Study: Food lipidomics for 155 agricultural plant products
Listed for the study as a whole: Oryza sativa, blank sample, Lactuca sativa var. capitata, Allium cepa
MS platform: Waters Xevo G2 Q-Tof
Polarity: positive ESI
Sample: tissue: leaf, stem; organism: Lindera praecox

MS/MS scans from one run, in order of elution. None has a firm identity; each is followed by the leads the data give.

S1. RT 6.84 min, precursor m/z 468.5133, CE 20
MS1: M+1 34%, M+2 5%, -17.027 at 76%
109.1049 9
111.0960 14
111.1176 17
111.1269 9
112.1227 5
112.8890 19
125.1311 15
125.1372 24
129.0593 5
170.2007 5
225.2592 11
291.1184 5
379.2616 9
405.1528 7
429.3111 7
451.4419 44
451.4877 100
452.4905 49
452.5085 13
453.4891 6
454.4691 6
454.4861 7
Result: Tentative composition C31H66NO+. Much of the strong signal is not assigned to this ion.

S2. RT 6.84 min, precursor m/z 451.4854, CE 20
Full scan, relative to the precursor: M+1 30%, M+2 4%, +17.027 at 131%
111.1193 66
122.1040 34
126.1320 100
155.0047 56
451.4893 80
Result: Tentative composition C31H63O+. Another ion of the same compound would help confirm this. Much of the strong signal is not assigned to this ion.

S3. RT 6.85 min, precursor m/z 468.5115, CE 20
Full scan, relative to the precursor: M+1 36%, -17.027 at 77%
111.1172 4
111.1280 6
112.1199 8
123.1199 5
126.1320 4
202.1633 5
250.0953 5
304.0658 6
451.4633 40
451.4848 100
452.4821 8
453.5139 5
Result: Tentative composition C31H66NO+. A better scan would help confirm this.
Assigned peaks: 452.4821: C30H62NO+ loss of CH4 | 451.4848: C31H63O+ loss of NH3 | 111.1172: C8H15+

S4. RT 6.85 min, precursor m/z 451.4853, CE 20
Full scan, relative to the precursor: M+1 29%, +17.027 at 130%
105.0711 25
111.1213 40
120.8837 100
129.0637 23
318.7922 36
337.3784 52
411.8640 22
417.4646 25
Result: Tentative composition C31H63O+. Another ion of the same compound would help confirm this. Much of the strong signal is not assigned to this ion.

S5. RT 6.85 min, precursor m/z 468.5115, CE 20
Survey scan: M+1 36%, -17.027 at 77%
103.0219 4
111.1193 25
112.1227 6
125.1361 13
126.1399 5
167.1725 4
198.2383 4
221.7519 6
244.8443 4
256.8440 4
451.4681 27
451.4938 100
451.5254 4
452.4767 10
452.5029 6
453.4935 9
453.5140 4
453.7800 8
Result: Tentative composition C31H66NO+. A better scan would help confirm this. Much of the strong signal is not assigned to this ion.

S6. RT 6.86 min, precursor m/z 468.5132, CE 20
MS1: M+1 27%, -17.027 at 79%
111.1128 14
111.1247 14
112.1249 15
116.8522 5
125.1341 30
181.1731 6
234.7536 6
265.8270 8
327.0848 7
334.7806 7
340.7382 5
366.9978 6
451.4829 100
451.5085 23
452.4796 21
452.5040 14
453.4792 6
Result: Tentative composition C31H66NO+. A better scan would help confirm this.

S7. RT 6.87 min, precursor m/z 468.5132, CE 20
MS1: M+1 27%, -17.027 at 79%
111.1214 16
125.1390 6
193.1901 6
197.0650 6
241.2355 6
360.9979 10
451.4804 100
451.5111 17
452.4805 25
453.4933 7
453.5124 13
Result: Tentative composition C31H66NO+.

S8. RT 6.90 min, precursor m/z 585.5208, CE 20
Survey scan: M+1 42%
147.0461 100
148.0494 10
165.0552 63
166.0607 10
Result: Tentative composition C39H69O3+. Much of the strong signal is not assigned to this ion.

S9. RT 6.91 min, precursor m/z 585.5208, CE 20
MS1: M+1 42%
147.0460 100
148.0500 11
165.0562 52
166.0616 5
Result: Tentative composition C39H69O3+. Another ion of the same compound would help confirm this. Much of the strong signal is not assigned to this ion.

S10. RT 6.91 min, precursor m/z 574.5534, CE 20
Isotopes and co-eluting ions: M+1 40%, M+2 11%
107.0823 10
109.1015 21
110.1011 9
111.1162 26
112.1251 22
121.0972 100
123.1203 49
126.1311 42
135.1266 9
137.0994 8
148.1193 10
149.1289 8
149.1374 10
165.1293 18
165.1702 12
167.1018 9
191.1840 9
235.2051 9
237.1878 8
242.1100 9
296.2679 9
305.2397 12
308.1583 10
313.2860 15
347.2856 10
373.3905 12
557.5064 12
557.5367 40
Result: Tentative composition C38H72NO2+. Much of the strong signal is not assigned to this ion.

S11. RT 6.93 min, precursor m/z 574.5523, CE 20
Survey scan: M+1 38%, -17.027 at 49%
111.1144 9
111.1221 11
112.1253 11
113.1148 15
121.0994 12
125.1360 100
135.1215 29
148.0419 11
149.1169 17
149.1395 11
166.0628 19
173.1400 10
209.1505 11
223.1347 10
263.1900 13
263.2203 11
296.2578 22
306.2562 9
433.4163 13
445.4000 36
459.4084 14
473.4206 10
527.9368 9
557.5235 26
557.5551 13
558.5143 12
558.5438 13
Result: Tentative composition C38H72NO2+. A better scan would help confirm this. Much of the strong signal is not assigned to this ion.

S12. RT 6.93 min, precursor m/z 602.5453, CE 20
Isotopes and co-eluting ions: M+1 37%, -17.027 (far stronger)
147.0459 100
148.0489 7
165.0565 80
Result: Ion formula C39H72NO3+; adduct and structure open. Much of the strong signal is not assigned to this ion.

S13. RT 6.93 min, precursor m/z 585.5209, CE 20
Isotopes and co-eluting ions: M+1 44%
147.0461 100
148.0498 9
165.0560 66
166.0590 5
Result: Tentative composition C39H69O3+. Another ion of the same compound would help confirm this. Much of the strong signal is not assigned to this ion.

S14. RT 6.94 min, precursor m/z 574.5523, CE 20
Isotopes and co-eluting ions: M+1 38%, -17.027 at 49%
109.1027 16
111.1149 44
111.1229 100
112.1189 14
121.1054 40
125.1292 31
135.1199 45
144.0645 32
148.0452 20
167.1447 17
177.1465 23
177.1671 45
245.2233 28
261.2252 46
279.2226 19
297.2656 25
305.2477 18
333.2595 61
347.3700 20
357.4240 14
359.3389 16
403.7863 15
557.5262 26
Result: Tentative composition C38H72NO2+. A better scan would help confirm this. Much of the strong signal is not assigned to this ion.

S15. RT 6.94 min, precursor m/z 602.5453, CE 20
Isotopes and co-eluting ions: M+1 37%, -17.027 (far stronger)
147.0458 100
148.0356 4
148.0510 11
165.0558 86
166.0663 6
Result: Ion formula C39H72NO3+; adduct and structure open. Much of the strong signal is not assigned to this ion.

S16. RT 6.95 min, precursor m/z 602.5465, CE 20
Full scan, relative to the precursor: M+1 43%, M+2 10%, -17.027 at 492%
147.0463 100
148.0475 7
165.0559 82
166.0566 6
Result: Tentative composition C39H72NO3+. Another ion of the same compound would help confirm this. Much of the strong signal is not assigned to this ion.

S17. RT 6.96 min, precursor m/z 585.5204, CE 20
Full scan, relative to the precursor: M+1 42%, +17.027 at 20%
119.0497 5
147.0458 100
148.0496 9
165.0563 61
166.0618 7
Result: Likely formula C39H68O3 ([M+H]+, ion C39H69O3+). Much of the strong signal is not assigned to this ion.

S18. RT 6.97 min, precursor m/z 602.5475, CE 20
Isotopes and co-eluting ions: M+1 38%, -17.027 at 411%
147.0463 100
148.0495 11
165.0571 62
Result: Ion formula C39H72NO3+; adduct and structure open. Much of the strong signal is not assigned to this ion.

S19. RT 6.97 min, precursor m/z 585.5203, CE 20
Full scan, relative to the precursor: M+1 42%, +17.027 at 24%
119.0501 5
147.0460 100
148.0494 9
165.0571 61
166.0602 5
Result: Tentative composition C39H69O3+. Another ion of the same compound would help confirm this. Much of the strong signal is not assigned to this ion.
